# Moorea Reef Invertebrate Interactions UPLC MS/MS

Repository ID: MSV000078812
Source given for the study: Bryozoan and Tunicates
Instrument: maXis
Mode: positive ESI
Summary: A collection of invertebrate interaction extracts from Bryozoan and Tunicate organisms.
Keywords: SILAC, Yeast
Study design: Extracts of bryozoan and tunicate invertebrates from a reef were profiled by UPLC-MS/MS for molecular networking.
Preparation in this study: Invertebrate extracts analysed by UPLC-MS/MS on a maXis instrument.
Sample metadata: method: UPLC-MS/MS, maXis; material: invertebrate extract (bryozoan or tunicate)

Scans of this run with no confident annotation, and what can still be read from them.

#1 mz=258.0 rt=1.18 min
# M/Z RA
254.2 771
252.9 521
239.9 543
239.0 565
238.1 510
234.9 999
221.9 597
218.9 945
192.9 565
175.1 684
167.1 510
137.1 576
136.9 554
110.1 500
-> Likely inorganic or metal-containing ion.

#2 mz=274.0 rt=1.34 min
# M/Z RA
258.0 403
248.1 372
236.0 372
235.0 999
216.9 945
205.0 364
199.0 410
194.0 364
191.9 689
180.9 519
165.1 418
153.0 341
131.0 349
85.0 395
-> Likely inorganic or metal-containing ion.

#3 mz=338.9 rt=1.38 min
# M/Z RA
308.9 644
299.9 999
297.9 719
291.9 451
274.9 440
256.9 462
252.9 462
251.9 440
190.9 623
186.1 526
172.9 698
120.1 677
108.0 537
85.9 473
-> Likely inorganic or metal-containing ion.

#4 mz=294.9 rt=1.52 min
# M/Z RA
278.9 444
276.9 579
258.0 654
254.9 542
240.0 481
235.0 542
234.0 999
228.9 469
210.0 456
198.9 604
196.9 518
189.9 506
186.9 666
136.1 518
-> Likely inorganic or metal-containing ion.

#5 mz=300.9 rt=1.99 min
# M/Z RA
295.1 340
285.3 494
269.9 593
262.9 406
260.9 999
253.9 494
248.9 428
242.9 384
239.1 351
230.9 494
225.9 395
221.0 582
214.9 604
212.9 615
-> Likely inorganic or metal-containing ion.

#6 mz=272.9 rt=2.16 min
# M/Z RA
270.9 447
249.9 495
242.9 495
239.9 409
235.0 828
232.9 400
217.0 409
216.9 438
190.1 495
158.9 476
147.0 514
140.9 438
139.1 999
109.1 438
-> Likely inorganic or metal-containing ion.

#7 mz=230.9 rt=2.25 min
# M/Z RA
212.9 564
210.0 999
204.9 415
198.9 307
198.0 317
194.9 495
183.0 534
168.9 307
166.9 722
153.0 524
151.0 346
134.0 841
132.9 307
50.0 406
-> Likely inorganic or metal-containing ion.

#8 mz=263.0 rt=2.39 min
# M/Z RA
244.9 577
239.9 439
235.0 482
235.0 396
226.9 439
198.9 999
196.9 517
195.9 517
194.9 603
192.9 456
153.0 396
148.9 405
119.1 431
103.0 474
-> Likely inorganic or metal-containing ion.
